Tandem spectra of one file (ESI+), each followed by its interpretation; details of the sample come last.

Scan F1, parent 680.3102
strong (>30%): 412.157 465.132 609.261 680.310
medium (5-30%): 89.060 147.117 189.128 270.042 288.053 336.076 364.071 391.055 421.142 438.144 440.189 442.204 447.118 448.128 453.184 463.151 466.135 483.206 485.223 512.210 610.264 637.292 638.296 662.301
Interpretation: Low-mass fragments fit 147.117 C11H15+, 89.060 C4H9O2+. Formula: undetermined. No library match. Retention 6.9 min.

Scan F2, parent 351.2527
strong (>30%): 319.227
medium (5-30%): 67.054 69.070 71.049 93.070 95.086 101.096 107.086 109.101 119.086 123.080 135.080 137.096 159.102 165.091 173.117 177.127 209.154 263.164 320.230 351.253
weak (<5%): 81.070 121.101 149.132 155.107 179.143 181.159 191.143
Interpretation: Likely formula C21H34O4 ([M+H]+, ion C21H35O4+). Confidence 0.81. Retention 6.9 min.
Annotated peaks: 351.253: C21H35O4+ (precursor); 319.227: C20H31O3+ (loss of CH4O); 263.164: C16H23O3+ (loss of C5H12O); 209.154: C13H21O2+ (loss of C8H14O2); 191.143: C13H19O+ (loss of C8H16O3); 181.159: C12H21O+ (loss of C9H14O3); 177.127: C12H17O+ (loss of C9H18O3); 173.117: C9H17O3+ (loss of C12H18O); 165.091: C10H13O2+ (loss of C11H22O2); 159.102: C8H15O3+ (loss of C13H20O); 155.107: C9H15O2+ (loss of C12H20O2); 149.132: C11H17+; 137.096: C9H13O+; 135.080: C9H11O+; 123.080: C8H11O+; 121.101: C9H13+; 119.086: C9H11+; 109.101: C8H13+; 107.086: C8H11+; 101.096: C6H13O+; 95.086: C7H11+; 93.070: C7H9+; 81.070: C6H9+; 71.049: C4H7O+; 69.070: C5H9+; 67.054: C5H7+

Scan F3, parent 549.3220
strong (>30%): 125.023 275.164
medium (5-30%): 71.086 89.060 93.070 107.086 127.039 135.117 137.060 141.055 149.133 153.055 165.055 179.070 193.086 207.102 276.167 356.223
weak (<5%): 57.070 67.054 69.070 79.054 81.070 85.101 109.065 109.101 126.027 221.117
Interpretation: Possibly a dimer of the ion at 275.164. Low-mass fragments fit 153.055 C8H9O3+, 149.133 C11H17+, 141.055 C7H9O3+, 137.060 C8H9O2+, 135.117 C10H15+, 127.039 C6H7O3+, 125.023 C6H5O3+, 107.086 C8H11+, 93.070 C7H9+, 89.060 C4H9O2+, 71.086 C5H11+. Tentative formulas, best first: C34H45O6+, score 0.49. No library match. Retention 6.9 min.

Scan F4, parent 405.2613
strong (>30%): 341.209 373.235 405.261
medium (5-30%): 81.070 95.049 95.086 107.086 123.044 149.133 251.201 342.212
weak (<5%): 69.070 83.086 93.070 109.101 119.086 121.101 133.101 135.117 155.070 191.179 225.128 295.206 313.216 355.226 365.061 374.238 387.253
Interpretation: Likely formula C22H38O5 ([M+Na]+, ion C22H38NaO5+). Confidence 0.79. Retention 6.9 min.
Possible structures for C22H38O5 [M+Na]+ (probability): 0.12 CCCCCC(C=CC1C(OC)CC(=O)C1CCCCCCC(=O)O)OC; 0.88 other
Annotated peaks: 405.261: C22H38NaO5+ (precursor); 373.235: C21H34NaO4+ (loss of CH4O); 251.201: C16H27O2+ (loss of C6H11NaO3); 149.133: C11H17+; 123.044: C7H7O2+; 121.101: C9H13+; 109.101: C8H13+; 107.086: C8H11+; 95.086: C7H11+; 95.049: C6H7O+; 81.070: C6H9+

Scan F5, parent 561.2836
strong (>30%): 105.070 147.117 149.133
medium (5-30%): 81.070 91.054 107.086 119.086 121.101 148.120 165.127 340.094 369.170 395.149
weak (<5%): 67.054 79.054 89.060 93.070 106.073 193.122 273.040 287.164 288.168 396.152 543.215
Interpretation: Best ion formula, uncertain: C32H42NaO7+. This scan alone may not settle the call. Confidence 0.66. Retention 6.9 min.
Annotated peaks: 395.149: C23H23O6+ (loss of C9H19NaO); 369.170: C22H25O5+ (loss of C10H17NaO2); 165.127: C11H17O+; 149.133: C11H17+; 147.117: C11H15+; 121.101: C9H13+; 119.086: C9H11+; 107.086: C8H11+; 105.070: C8H9+; 93.070: C7H9+; 91.054: C7H7+; 81.070: C6H9+

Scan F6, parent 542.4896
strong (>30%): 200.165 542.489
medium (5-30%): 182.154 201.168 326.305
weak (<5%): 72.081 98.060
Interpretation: Best ion formula, uncertain: C31H64N3O4+. Confidence 0.58. Retention 6.9 min.
Annotated peaks: 542.489: C31H64N3O4+ (precursor); 326.305: C20H40NO2+; 200.165: C11H22NO2+; 182.154: C11H20NO+

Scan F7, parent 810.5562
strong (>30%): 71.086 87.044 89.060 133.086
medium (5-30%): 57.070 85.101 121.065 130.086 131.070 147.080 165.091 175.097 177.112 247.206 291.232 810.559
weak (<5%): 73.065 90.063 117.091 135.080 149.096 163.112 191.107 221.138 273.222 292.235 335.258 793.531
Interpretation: [M+NH4]+ of C41H76O14; a weak lead is CCCCCCCCCc1ccc(OCCOCCOCCOCCOCCOCCOCCOCCOCCOCCOCCOCCOCCO)cc1 or something close to it. Confidence 0.52. Retention 7.0 min.
Possible structures for C41H76O14 [M+NH4]+ (probability): 0.23 CCCCCCCCCc1ccc(OCCOCCOCCOCCOCCOCCOCCOCCOCCOCCOCCOCCOCCO)cc1; 0.05 CCCCCCC(C)(C)c1ccc(OCCOCCOCCOCCOCCOCCOCCOCCOCCOCCOCCOCCOCCO)cc1; 0.05 CCC(C)CCC(CC)c1ccc(OCCOCCOCCOCCOCCOCCOCCOCCOCCOCCOCCOCCOCCO)cc1; 0.03 CCCCCC(C)(CC)c1ccc(OCCOCCOCCOCCOCCOCCOCCOCCOCCOCCOCCOCCOCCO)cc1; 0.64 other
Annotated peaks: 810.559: C41H80NO14+ (precursor); 335.258: C21H35O3+; 291.232: C19H31O2+; 247.206: C17H27O+; 177.112: C8H17O4+; 175.097: C8H15O4+; 165.091: C10H13O2+; 149.096: C10H13O+; 147.080: C10H11O+; 133.086: C6H13O3+; 131.070: C6H11O3+; 121.065: C8H9O+; 89.060: C4H9O2+; 87.044: C4H7O2+; 85.101: C6H13+; 71.086: C5H11+; 57.070: C4H9+

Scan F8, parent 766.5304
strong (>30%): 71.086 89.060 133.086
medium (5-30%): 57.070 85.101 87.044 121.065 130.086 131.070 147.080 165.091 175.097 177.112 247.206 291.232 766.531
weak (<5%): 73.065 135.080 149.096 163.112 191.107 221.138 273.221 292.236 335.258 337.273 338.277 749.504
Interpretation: [M+NH4]+ of C39H72O13; a weak lead is CCCCCCCCCc1ccc(OCCOCCOCCOCCOCCOCCOCCOCCOCCOCCOCCOCCO)cc1 or something close to it. Confidence 0.52. Retention 7.0 min.
Possible structures for C39H72O13 [M+NH4]+ (probability): 0.33 CCCCCCCCCc1ccc(OCCOCCOCCOCCOCCOCCOCCOCCOCCOCCOCCOCCO)cc1; 0.04 CCCCCCC(C)(C)c1ccc(OCCOCCOCCOCCOCCOCCOCCOCCOCCOCCOCCOCCO)cc1; 0.63 other
Annotated peaks: 766.531: C39H76NO13+ (precursor); 749.504: C39H73O13+ (loss of NH3); 335.258: C21H35O3+; 291.232: C19H31O2+; 247.206: C17H27O+; 177.112: C8H17O4+; 175.097: C8H15O4+; 165.091: C10H13O2+; 149.096: C10H13O+; 147.080: C10H11O+; 133.086: C6H13O3+; 131.070: C6H11O3+; 121.065: C8H9O+; 89.060: C4H9O2+; 87.044: C4H7O2+; 85.101: C6H13+; 71.086: C5H11+; 57.070: C4H9+

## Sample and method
Species: Alternaria
MS platform: Q Exactive
Run details: extract: ethyl acetate; material: fungal culture extract; time: 3 weeks; method: C18 reverse phase, positive ESI, Q Exactive
Project: Chemical and Genetic Fungal Diversity
Tags: LCMS, ALTERNARIA
